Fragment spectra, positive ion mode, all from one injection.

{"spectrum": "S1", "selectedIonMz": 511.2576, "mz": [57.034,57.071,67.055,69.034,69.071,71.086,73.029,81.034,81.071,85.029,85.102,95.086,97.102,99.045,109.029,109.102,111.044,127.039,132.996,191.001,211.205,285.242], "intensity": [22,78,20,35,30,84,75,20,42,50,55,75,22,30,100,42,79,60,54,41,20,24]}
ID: Assigned ions: 111.044 C6H7O2+, 109.029 C6H5O2+, 71.086 C5H11+. Likely the lipid SQMG 14:0 (C23H44O11S, [M+H-H2O]+).

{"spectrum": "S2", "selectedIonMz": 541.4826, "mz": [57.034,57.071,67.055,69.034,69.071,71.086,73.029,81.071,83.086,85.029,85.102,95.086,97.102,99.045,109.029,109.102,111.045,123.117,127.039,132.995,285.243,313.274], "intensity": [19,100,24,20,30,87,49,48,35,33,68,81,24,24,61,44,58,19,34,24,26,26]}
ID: Peaks explained: 95.086 C7H11+, 71.086 C5H11+, 57.071 C4H9+. Tentative composition C33H65O5+.

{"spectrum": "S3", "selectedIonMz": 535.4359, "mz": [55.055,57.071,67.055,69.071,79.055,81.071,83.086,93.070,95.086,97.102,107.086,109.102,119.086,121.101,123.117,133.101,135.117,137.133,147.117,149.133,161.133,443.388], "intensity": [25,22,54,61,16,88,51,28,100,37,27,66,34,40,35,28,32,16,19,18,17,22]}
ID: Assigned ions: 109.102 C8H13+, 95.086 C7H11+, 83.086 C6H11+, 81.071 C6H9+, 69.071 C5H9+, 67.055 C5H7+. Ion C33H59O5+, likely [M+H]+ of C33H58O5; structure open.

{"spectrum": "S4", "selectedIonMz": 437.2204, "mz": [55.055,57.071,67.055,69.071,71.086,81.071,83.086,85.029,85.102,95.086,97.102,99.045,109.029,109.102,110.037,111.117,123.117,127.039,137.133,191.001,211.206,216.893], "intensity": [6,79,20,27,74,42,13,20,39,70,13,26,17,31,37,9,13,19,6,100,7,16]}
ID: Small ions: 95.086 C7H11+, 85.102 C6H13+, 81.071 C6H9+, 71.086 C5H11+, 57.071 C4H9+.

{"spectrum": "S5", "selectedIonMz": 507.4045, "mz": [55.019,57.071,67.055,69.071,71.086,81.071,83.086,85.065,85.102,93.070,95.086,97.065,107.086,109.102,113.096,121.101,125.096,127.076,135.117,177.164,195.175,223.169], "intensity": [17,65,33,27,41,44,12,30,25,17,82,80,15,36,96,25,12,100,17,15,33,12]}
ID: Small ions: 113.096 C7H13O+, 97.065 C6H9O+, 95.086 C7H11+, 81.071 C6H9+, 57.071 C4H9+.

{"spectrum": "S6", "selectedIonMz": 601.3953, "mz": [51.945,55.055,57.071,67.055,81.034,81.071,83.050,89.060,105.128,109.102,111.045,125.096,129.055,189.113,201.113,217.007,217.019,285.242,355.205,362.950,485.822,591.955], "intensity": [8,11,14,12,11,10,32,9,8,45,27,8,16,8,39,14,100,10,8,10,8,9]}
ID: Fragment formulas: 217.019 C4H9O10+, 201.113 C10H17O4+, 129.055 C6H9O3+, 111.045 C6H7O2+, 109.102 C8H13+, 83.050 C5H7O+. Tentative composition C32H57O10+.

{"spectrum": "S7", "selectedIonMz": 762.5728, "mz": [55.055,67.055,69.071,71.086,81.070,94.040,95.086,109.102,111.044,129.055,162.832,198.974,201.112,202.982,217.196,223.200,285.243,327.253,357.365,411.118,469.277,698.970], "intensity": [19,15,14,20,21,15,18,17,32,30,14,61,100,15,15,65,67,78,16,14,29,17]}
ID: Small ions: 129.055 C6H9O3+, 111.044 C6H7O2+, 81.070 C6H9+, 71.086 C5H11+, 55.055 C4H7+.

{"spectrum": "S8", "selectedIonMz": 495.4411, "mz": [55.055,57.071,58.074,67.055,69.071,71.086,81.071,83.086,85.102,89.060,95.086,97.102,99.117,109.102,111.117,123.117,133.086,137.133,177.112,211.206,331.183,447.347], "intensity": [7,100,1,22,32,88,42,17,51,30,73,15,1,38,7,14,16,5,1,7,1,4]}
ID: Assigned ions: 95.086 C7H11+, 85.102 C6H13+, 71.086 C5H11+, 57.071 C4H9+. Tentative composition C31H59O4+.

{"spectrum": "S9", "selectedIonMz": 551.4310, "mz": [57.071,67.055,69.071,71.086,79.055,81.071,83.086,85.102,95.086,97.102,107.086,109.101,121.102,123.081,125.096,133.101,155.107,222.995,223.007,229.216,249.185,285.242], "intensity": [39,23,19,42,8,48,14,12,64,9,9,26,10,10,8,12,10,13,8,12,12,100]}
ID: Fragments: 109.101 C8H13+, 95.086 C7H11+, 81.071 C6H9+, 71.086 C5H11+, 67.055 C5H7+, 57.071 C4H9+. Ion C33H59O6+, likely [M+H]+ of C33H58O6; structure open.

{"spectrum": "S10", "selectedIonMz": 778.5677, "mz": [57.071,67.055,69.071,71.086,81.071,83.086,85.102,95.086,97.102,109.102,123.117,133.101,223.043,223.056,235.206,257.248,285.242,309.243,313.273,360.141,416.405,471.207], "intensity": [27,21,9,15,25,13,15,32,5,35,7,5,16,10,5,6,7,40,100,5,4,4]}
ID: Small ions: 109.102 C8H13+, 95.086 C7H11+, 85.102 C6H13+, 81.071 C6H9+, 67.055 C5H7+.

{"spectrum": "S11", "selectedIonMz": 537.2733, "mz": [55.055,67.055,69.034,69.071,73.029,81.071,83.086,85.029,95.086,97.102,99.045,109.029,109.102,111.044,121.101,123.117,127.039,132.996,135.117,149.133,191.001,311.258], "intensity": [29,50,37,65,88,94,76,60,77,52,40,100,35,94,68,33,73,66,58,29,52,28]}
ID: Small ions: 111.044 C6H7O2+, 109.029 C6H5O2+, 95.086 C7H11+, 81.071 C6H9+, 73.029 C3H5O2+.

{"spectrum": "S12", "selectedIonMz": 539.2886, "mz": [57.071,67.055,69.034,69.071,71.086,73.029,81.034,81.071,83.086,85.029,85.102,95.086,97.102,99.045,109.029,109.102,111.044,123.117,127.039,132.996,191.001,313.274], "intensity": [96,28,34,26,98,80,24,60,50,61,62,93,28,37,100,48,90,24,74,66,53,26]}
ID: Small ions: 111.044 C6H7O2+, 109.029 C6H5O2+, 95.086 C7H11+, 71.086 C5H11+, 57.071 C4H9+.

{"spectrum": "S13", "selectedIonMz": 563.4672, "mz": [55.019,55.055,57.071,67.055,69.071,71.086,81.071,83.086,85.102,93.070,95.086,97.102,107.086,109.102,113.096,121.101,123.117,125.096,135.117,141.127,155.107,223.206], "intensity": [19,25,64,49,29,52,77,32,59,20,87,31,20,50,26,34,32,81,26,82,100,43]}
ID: Assigned ions: 155.107 C9H15O2+, 95.086 C7H11+. Tentative composition C35H63O5+.

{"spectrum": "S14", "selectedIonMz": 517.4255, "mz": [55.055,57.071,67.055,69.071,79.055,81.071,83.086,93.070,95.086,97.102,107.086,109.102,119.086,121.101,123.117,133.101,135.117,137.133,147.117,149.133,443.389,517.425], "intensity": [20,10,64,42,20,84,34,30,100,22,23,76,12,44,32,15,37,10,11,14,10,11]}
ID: Fragments: 109.102 C8H13+, 95.086 C7H11+, 81.071 C6H9+. Tentative composition C33H57O4+.

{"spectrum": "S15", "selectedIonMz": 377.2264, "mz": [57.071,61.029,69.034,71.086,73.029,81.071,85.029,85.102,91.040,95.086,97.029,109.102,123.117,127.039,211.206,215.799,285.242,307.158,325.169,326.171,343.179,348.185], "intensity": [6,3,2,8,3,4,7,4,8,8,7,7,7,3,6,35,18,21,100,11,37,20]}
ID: Small ions: 109.102 C8H13+, 95.086 C7H11+, 91.040 C3H7O3+, 85.029 C4H5O2+, 71.086 C5H11+.

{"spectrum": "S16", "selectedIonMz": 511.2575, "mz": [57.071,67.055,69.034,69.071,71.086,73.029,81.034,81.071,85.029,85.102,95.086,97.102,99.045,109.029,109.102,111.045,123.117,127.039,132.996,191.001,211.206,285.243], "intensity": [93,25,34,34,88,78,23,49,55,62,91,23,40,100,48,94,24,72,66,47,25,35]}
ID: Main product ions: 111.045 C6H7O2+, 109.029 C6H5O2+, 95.086 C7H11+, 73.029 C3H5O2+, 71.086 C5H11+, 57.071 C4H9+. Tentatively the lipid SQMG 14:0 (C23H44O11S, [M+H-H2O]+).

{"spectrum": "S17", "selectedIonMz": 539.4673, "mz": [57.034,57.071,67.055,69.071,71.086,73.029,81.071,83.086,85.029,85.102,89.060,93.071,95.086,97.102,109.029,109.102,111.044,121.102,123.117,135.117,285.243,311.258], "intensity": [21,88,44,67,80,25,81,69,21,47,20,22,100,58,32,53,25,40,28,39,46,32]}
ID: Fragment formulas: 95.086 C7H11+, 81.071 C6H9+, 71.086 C5H11+, 57.071 C4H9+. Ion C33H63O5+, likely [M+H]+ of C33H62O5; structure open. Class: Glycerolipids.

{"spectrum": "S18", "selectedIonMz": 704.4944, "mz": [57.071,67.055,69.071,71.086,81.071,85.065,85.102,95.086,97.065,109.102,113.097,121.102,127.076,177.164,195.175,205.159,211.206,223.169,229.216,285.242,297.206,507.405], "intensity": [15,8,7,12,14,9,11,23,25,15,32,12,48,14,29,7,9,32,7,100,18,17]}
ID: Small ions: 127.076 C7H11O2+, 113.097 C7H13O+, 109.102 C8H13+, 97.065 C6H9O+, 95.086 C7H11+.

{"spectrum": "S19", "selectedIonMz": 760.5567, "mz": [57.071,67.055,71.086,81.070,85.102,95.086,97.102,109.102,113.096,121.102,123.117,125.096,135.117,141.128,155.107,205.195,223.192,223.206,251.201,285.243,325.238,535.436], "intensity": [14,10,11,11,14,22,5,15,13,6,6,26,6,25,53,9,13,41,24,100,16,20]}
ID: Small ions: 125.096 C8H13O+, 113.096 C7H13O+, 109.102 C8H13+, 95.086 C7H11+, 85.102 C6H13+.

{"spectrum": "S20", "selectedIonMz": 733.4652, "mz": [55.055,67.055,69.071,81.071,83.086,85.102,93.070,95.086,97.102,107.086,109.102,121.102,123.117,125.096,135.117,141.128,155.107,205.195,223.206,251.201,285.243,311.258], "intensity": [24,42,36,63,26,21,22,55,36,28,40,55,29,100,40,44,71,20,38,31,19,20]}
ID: Tentative composition C38H70O11P+.

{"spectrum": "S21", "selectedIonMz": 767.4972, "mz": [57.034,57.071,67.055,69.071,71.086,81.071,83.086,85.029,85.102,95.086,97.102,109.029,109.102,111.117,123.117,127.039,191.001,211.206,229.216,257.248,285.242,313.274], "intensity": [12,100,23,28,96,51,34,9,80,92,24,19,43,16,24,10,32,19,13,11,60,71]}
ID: Fragments: 95.086 C7H11+, 85.102 C6H13+, 71.086 C5H11+, 57.071 C4H9+. Likely the lipid SQDG 30:0 (C39H74O12S, [M+H]+).

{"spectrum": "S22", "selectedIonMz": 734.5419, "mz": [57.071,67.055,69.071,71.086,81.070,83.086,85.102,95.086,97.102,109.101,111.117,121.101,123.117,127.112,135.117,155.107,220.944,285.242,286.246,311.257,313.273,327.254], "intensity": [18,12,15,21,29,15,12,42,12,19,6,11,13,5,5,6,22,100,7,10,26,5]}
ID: Fragments: 95.086 C7H11+, 81.070 C6H9+, 71.086 C5H11+. Tentative composition C39H76NO11+.
